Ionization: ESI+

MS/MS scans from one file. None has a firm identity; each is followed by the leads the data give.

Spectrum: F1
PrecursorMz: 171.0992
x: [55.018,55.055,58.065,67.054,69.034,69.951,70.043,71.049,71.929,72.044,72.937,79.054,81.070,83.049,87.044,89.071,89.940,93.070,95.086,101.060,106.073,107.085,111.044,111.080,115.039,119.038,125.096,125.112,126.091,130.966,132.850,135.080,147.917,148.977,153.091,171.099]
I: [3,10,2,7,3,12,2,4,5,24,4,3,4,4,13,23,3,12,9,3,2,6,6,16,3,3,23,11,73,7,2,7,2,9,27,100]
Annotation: By mass alone: 126.091 C7H12NO+, 111.044 C6H7O2+.

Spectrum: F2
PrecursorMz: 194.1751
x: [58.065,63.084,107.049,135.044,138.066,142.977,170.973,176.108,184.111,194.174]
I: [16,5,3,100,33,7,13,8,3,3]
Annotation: Not annotated.

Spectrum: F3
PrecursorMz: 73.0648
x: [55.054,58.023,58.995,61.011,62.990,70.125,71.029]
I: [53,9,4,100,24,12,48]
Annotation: Likely formula C4H8O ([M+H]+, ion C4H9O+).

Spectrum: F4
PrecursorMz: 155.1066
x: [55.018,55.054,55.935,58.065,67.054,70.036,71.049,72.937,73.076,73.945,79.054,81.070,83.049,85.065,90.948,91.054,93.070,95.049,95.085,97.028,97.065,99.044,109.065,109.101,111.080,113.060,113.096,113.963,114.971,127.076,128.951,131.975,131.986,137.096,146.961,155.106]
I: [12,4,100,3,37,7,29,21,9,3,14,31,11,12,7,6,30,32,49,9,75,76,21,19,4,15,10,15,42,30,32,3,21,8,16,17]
ion: ["C3H3O+","C4H7+",null,null,"C5H7+ (C4H8O2 lost)",null,"C4H7O+ (C5H8O lost)",null,null,null,"C6H7+ (C3H8O2 lost)","C6H9+ (C3H6O2 lost)","C5H7O+ (C4H8O lost)","C5H9O+ (C4H6O lost)",null,"C7H7+ (C2H8O2 lost)","C7H9+ (C2H6O2 lost)","C6H7O+ (C3H8O lost)","C7H11+ (C2H4O2 lost)","C5H5O2+ (C4H10 lost)","C6H9O+ (C3H6O lost)","C5H7O2+ (C4H8 lost)","C7H9O+ (C2H6O lost)","C8H13+ (CH2O2 lost)","C7H11O+ (C2H4O lost)","C6H9O2+ (C3H6 lost)","C7H13O+ (C2H2O lost)",null,null,"C7H11O2+ (C2H4 lost)",null,null,null,"C9H13O+ (H2O lost)",null,"C9H15O2+ precursor"]
Annotation: Likely formula C9H14O2 ([M+H]+, ion C9H15O2+).

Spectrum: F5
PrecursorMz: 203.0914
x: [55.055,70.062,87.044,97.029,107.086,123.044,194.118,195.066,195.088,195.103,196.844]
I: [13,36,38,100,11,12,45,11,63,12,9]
ion: ["C4H7+",null,"C4H7O2+","C5H5O2+","C8H11+ (CH4O5 lost)","C7H7O2+ (C2H8O3 lost)",null,null,null,null,null]
Annotation: Tentative composition C9H15O5+. This spectrum alone may not be enough to confirm it.

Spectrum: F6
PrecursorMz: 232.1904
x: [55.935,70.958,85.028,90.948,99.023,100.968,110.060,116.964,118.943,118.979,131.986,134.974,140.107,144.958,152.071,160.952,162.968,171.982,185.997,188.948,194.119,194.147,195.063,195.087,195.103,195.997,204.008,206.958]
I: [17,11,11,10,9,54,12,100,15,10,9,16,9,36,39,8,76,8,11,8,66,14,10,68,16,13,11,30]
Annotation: Tentative composition C12H26NO3+. Some main peaks are unassigned, so the spectrum may be mixed.

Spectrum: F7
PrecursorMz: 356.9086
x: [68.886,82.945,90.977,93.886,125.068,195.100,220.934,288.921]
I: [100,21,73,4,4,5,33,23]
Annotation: Likely inorganic or metal-containing ion.

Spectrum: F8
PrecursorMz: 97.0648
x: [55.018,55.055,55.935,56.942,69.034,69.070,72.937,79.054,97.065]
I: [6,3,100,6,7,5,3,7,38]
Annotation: Likely formula C6H8O ([M+H]+, ion C6H9O+). Some main peaks are unassigned, so the spectrum may be mixed.
